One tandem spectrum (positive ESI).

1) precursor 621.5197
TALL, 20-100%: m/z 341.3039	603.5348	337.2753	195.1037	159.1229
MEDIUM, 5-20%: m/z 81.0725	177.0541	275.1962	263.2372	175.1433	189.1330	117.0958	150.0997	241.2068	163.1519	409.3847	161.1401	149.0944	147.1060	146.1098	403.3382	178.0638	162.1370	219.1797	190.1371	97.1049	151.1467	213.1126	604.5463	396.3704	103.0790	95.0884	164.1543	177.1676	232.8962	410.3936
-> No annotation. RT 1122 s.

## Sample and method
Source given for the study: eudicotyledons
Instrument: Maxis II q-TOF
Preparation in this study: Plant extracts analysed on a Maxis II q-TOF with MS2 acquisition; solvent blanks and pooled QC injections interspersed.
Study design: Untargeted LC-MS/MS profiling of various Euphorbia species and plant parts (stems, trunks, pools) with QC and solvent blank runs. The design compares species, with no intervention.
Study: Various plant parts
